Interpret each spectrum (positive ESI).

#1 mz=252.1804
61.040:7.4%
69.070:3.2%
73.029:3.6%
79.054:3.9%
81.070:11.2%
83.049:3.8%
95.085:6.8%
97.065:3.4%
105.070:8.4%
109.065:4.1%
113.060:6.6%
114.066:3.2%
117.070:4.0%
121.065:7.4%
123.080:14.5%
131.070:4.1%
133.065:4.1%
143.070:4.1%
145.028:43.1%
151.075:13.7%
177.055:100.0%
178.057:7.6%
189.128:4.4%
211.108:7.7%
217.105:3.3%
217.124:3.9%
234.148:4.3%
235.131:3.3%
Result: No formula scored well. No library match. RT 1.8 min.

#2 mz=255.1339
81.034:24.8% C5H5O+
81.070:42.7% C6H9+
84.045:23.2% C4H6NO+
84.081:28.6% C5H10N+
98.987:23.6%
107.085:17.8% C8H11+
109.065:100.0% C7H9O+
116.997:26.3%
126.091:22.7% C7H12NO+
127.039:19.3% C6H7O3+
129.065:23.8% C5H9N2O2+
130.050:75.8% C5H8NO3+
130.086:15.8% C6H12NO2+
134.059:26.3% C8H8NO+
135.008:22.1%
137.060:39.7% C8H9O2+
147.077:24.9% C5H11N2O3+
152.974:70.0%
159.019:41.2%
166.032:47.5%
170.984:44.3%
176.070:16.0% C10H10NO2+ loss of C2H9NO2
177.029:90.3%
188.071:28.0% C11H10NO2+ loss of CH9NO2
192.047:14.9%
192.101:22.0% C11H14NO2+ loss of CH5NO2
194.996:36.5%
210.077:18.0% C10H12NO4+ loss of C2H7N
Result: Likely formula C12H18N2O4 ([M+H]+, ion C12H19N2O4+). Likely class: Carboxylic acids and derivatives. RT 1.8 min.
Structure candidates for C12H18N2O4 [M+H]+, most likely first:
CCC=CC=CC(=O)NC(CCC(N)=O)C(=O)O (in silico), p=12%
something else, p=88%

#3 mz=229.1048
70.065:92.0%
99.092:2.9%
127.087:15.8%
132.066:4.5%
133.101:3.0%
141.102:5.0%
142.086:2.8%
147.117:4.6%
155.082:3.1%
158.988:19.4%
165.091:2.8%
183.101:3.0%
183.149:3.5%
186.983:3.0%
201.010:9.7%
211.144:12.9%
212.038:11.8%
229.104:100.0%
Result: Small ions: 127.087 C6H11N2O+, 70.065 C4H8N+. Ranked ion formulas (unconfirmed): C7H13N6O3+ (43% of fragment height). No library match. RT 1.9 min.

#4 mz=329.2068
60.081:3.4%
85.028:7.8% C4H5O2+
86.097:7.9% C5H12N+
144.102:3.4%
151.076:5.2% C9H11O2+
153.091:4.9% C9H13O2+
162.113:18.8% C7H16NO3+
168.102:100.0% C9H14NO2+
169.106:4.4%
186.112:21.0% C9H16NO3+
270.133:10.5% C13H20NO5+ loss of C3H9N
329.207:71.8% C16H29N2O5+ precursor
Result: Likely formula C16H28N2O5 ([M+H]+, ion C16H29N2O5+). RT 1.9 min.
Structure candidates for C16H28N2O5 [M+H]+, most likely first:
C[N+](C)(C)CC(CC(=O)[O-])OC(=O)CCC(=O)N1CCCCC1 (in silico), p=18%
something else, p=82%

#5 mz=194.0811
58.066:8.0% C3H8N+
59.050:3.2%
61.040:4.9%
70.065:3.1%
76.040:63.5% C2H6NO2+
91.054:100.0% C7H7+ benzyl/tropylium
92.058:3.6%
93.070:3.3%
105.070:3.4%
110.060:3.4%
116.997:4.4%
119.049:41.6% C8H7O+ from *C(=O)Cc1ccccc1
120.044:4.4% C7H6NO+ loss of C3H6O2
120.081:3.1%
133.101:5.8%
135.008:5.6%
135.044:28.0% C8H7O2+ loss of C2H5NO
137.071:3.9%
138.066:7.1%
148.075:3.6%
148.112:4.2%
149.071:4.8%
152.071:4.1% C8H10NO2+ loss of C2H2O
170.943:3.1%
177.054:4.2% C10H9O3+ loss of NH3
194.080:5.4% C10H12NO3+ precursor
Result: [M+H]+ of C10H11NO3, probably Phenylacetylglycine, O=C(O)CNC(=O)Cc1ccccc1. Likely class: Carboxylic acids and derivatives. RT 1.9 min.
Structure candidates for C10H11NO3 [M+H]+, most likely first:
Phenylacetylglycine, O=C(O)CNC(=O)Cc1ccccc1, p=87%
something else, p=13%

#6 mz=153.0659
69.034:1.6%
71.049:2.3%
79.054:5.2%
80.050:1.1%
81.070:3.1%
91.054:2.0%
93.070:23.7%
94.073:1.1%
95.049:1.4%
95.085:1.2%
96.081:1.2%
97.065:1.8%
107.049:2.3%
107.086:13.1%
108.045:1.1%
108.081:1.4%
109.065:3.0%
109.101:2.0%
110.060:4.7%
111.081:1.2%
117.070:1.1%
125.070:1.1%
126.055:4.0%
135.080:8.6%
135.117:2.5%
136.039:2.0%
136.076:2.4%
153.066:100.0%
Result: The ion is C7H9N2O2+. RT 1.9 min.

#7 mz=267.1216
60.081:6.1%
61.040:4.5%
72.081:3.5%
84.044:4.3%
85.028:100.0% C4H5O2+
86.032:7.6%
91.054:5.4% C7H7+
105.034:8.0% C7H5O+
121.065:6.9% C8H9O+
130.050:17.9%
131.053:9.4%
131.070:3.0%
137.079:3.2%
143.086:3.5%
157.101:3.0%
161.096:3.7%
185.096:3.8%
189.091:4.4% C12H13O2+ loss of C2H6O3
203.107:6.9% C13H15O2+ loss of CH2O2 + H2O
207.065:13.6% C11H11O4+ loss of C3H8O
207.100:8.8%
208.069:3.8%
220.109:3.2%
231.101:4.9% C14H15O3+ loss of 2 H2O
249.113:3.3%
Result: Best ion formula, uncertain: C14H19O5+. RT 1.9 min.

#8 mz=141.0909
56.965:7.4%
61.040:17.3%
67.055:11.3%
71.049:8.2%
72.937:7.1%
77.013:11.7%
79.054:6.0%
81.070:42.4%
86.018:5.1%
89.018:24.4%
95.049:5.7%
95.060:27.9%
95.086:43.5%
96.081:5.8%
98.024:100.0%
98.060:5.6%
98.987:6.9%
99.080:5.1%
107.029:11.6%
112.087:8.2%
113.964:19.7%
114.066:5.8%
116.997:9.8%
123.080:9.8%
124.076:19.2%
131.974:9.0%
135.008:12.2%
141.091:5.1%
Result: Likely formula C8H12O2 ([M+H]+, ion C8H13O2+). Much of the strong signal is not assigned to this ion. RT 1.9 min.

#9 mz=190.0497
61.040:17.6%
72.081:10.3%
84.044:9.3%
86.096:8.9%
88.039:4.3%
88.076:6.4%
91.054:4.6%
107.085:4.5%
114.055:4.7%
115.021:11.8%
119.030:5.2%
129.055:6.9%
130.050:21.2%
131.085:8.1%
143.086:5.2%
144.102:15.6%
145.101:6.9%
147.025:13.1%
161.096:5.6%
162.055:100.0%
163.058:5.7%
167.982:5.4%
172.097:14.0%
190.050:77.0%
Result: Likely formula C10H7NO3 ([M+H]+, ion C10H8NO3+). RT 1.9 min.

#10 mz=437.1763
59.050:51.2% C3H7O+
61.040:100.0%
79.054:12.4% C6H7+
81.070:3.8%
85.029:4.8% C4H5O2+
93.070:3.4%
100.075:3.2%
107.049:11.7% C7H7O+
109.101:25.5% C8H13+
119.085:6.5% C9H11+
131.085:3.2%
137.096:30.2% C9H13O+
141.018:28.2% C6H5O4+
142.047:3.8%
145.101:4.8% C11H13+
147.080:5.4% C10H11O+
149.024:6.8% C8H5O3+
161.096:3.6%
165.091:77.7% C10H13O2+
183.103:23.2%
191.107:16.9% C12H15O2+
207.103:10.3% C12H15O3+
209.118:26.3% C12H17O3+
224.128:3.6%
227.128:12.9% C12H19O4+
232.985:11.0%
242.139:4.8% C12H20NO4+
341.124:5.6% C16H21O8+ loss of CH8N2O3
Result: Best ion formula, uncertain: C17H29N2O11+. RT 1.9 min.

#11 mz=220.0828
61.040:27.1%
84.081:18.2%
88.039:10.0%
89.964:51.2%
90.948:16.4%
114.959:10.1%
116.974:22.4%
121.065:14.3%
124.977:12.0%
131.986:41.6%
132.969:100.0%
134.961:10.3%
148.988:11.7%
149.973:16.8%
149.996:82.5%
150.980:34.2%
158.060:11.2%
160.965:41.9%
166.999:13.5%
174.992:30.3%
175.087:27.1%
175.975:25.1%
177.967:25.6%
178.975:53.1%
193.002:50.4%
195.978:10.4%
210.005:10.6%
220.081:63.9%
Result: Small ions: 88.039 C3H6NO2+, 84.081 C5H10N+. No formula scored well. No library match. RT 1.9 min.

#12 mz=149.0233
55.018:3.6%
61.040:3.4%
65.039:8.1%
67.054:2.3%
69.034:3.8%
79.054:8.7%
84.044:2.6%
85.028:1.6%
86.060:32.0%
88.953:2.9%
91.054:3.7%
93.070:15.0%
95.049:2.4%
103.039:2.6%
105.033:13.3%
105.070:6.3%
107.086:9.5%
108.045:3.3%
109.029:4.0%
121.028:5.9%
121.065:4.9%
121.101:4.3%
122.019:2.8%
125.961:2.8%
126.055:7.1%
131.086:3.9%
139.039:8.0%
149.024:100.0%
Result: Best ion formula, uncertain: C8H5O3+. RT 1.9 min.

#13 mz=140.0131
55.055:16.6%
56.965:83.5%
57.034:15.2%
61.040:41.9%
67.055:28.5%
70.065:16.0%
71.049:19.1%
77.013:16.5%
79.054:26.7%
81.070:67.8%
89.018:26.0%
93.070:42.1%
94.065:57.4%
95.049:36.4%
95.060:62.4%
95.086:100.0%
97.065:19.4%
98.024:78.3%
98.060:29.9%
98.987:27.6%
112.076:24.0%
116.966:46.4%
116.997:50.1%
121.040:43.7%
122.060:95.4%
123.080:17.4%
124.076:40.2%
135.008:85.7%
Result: Small ions: 57.034 C3H5O+. No formula scored well. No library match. RT 1.9 min.

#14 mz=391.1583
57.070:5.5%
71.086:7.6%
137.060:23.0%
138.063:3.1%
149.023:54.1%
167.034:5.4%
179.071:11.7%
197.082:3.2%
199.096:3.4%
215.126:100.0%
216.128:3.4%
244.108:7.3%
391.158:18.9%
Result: Mass differences fit C6H8O6 to 215.126. Small ions: 71.086 C5H11+, 57.070 C4H9+. No formula scored well. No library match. RT 1.9 min.

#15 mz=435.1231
61.040:32.2%
85.029:4.3% C4H5O2+
131.047:3.3%
132.066:3.4%
135.080:4.1% C9H11O+
136.062:3.4%
137.059:3.6%
142.047:100.0% C4H9NNaO3+
158.044:64.9%
159.080:4.0%
159.092:3.9%
168.027:13.0% C5H7NNaO4+
177.091:9.2% C11H13O2+
181.086:9.6% C10H13O3+
187.075:10.7%
188.071:8.6% C11H10NO2+
189.091:3.4%
195.040:5.1% C8H7N2O4+
199.096:11.6% C10H15O4+
205.086:9.1%
212.066:4.6% C8H10N3O4+
223.096:20.0%
224.100:4.4%
241.107:5.1%
290.086:49.8%
291.090:3.5%
316.066:26.5%
435.125:4.0% C15H20N6NaO8+ precursor
Result: [M+Na]+ of C15H20N6O8, probably N6-Threonylcarbamoyladenosine, CC(O)C(NC(=O)Nc1ncnc2c1ncn2C1OC(CO)C(O)C1O)C(=O)O. Likely class: Purine nucleosides. RT 1.9 min.
Structure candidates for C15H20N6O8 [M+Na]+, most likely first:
N6-Threonylcarbamoyladenosine, CC(O)C(NC(=O)Nc1ncnc2c1ncn2C1OC(CO)C(O)C1O)C(=O)O, p=74%
something else, p=26%

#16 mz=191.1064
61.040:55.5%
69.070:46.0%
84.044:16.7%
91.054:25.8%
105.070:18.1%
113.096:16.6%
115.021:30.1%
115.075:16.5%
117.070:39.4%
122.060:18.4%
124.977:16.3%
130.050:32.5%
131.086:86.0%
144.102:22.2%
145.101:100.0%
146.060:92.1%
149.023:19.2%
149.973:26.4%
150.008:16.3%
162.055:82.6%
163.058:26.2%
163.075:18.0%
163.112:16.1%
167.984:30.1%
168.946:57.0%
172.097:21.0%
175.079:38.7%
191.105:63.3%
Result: Mass differences fit CO to 163.112, C2H4 to 163.075, CH2O2 to 145.101, C2H4O2 to 131.086. Small ions: 163.112 C11H15O+, 145.101 C11H13+, 131.086 C10H11+, 122.060 C7H8NO+, 117.070 C9H9+, 105.070 C8H9+, 91.054 C7H7+, 69.070 C5H9+. No formula scored well. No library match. RT 1.9 min.

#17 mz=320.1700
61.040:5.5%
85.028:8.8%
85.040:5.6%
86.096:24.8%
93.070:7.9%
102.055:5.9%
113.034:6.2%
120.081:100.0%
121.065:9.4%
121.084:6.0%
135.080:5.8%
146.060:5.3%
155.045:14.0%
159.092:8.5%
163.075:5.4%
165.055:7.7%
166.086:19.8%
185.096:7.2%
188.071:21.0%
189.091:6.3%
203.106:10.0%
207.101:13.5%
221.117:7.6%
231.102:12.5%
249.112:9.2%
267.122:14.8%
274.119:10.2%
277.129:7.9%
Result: Ranked ion formulas (unconfirmed): C14H26NO7+ (87% of fragment height). If C14H26NO7+: peaks explained: 277.129 C12H21O7+, 267.122 C14H19O5+, 249.112 C14H17O4+, 231.102 C14H15O3+, 221.117 C13H17O3+, 207.101 C12H15O3+, 203.106 C13H15O2+, 189.091 C12H13O2+, 188.071 C11H10NO2+, 185.096 C13H13O+, 166.086 C9H12NO2+, 165.055 C9H9O3+, 163.075 C10H11O2+, 135.080 C9H11O+, 121.065 C8H9O+, 93.070 C7H9+, 85.028 C4H5O2+. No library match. RT 1.9 min.

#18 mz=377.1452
85.029:4.1% C4H5O2+
88.039:4.1% C3H6NO2+
111.044:9.2% C6H7O2+
114.066:56.0% C4H8N3O+
120.081:15.7% C8H10N+
121.101:9.1% C9H13+
127.050:9.9% C5H7N2O2+
129.055:9.1% C6H9O3+
130.065:8.0% C9H8N+
132.081:7.2% C9H10N+
145.061:10.2% C5H9N2O3+
146.060:16.4% C9H8NO+
159.092:52.4% C10H11N2+
165.091:9.4% C10H13O2+
167.107:16.0% C10H15O2+
173.056:8.2% C6H9N2O4+
183.065:13.6% C9H11O4+
183.102:9.5% C10H15O3+
185.081:10.2%
188.071:100.0% C11H10NO2+
189.074:4.6%
205.097:45.9% C11H13N2O2+
216.113:8.4% C12H14N3O+
262.119:7.9% C13H16N3O3+
291.043:9.1%
295.120:4.1% C16H15N4O2+ loss of CH6O4
313.129:17.2% C16H17N4O3+ loss of CH2O2 + H2O
341.125:4.3% C17H17N4O4+ loss of 2 H2O
Result: [M+H]+ of C17H20N4O6; probably NC(CC(=O)O)C(=O)NCC(=O)NC(Cc1c[nH]c2ccccc12)C(=O)O or a near isomer. RT 1.9 min.
Structure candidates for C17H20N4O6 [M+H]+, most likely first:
NC(CC(=O)O)C(=O)NCC(=O)NC(Cc1c[nH]c2ccccc12)C(=O)O, p=74%
NCC(=O)NC(CC(=O)O)C(=O)NC(Cc1c[nH]c2ccccc12)C(=O)O, p=3%
something else, p=23%

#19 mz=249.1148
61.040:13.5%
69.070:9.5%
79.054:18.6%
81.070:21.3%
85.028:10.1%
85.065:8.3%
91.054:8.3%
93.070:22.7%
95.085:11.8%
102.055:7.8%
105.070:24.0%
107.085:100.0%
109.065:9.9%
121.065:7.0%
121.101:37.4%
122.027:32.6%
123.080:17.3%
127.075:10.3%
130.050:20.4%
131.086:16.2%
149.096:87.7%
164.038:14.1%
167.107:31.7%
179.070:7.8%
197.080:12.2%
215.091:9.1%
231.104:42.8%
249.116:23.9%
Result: Mass differences fit H2O to 231.104. Small ions: 131.086 C10H11+, 121.101 C9H13+, 107.085 C8H11+, 105.070 C8H9+, 95.085 C7H11+, 93.070 C7H9+, 91.054 C7H7+, 85.065 C5H9O+, 85.028 C4H5O2+, 81.070 C6H9+, 79.054 C6H7+, 69.070 C5H9+. Ranked ion formulas (unconfirmed): C11H21O4S+ (79% of fragment height). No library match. RT 1.9 min.

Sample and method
Sample origin: Homo sapiens
Mass spectrometer: Q Exactive
Sample: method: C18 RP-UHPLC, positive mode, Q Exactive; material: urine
Data set: IIN - Seed Urine Data
Accession: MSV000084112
